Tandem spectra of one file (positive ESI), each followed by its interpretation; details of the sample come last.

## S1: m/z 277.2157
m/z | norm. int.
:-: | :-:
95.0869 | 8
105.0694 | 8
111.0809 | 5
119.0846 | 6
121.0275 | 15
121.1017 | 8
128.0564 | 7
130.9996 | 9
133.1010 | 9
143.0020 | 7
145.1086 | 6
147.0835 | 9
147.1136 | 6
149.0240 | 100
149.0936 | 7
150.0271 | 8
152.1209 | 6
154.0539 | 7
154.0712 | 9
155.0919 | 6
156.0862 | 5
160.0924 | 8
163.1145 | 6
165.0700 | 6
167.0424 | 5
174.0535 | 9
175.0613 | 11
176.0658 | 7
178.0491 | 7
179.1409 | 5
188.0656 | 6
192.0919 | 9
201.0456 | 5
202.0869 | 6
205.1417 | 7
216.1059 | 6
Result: Ion formula probably C18H29O2+. Much of the strong signal is not assigned to this ion. RT 394 s.

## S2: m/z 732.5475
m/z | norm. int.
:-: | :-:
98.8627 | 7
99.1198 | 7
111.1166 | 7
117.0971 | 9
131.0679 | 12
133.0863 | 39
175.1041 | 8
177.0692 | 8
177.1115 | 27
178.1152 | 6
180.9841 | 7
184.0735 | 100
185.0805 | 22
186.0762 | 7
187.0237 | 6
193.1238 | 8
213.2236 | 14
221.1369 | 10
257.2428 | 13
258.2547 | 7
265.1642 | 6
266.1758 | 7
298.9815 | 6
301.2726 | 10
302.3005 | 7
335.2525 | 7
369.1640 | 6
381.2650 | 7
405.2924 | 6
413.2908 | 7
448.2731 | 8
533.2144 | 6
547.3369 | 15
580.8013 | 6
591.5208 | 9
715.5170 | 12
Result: Mass differences fit NH3 to 715.5170. Low-mass fragments fit 133.0863 C6H13O3+, 111.1166 C8H15+. No formula scored well. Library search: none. RT 410 s.

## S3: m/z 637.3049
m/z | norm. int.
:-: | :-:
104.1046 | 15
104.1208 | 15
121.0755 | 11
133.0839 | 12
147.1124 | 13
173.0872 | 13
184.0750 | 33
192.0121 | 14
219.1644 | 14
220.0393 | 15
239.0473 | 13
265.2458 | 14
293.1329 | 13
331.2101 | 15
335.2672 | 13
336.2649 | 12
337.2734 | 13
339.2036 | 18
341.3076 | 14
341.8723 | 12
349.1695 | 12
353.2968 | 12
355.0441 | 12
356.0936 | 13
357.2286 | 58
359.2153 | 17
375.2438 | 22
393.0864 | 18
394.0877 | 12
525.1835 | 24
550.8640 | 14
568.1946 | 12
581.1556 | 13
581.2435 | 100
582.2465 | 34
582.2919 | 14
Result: Mass differences fit C4H8 to 581.2435. Low-mass fragments fit 147.1124 C6H15N2O2+, 121.0755 C7H9N2+. No formula scored well. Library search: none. RT 417 s.

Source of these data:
Species named by the depositors: Pseudomonas aeruginosa group
Acquired on: maXis
Sample metadata: material: sputum culture in artificial CF medium; health: cystic fibrosis; setting: pH 7
Study: WinCF pH Experiments
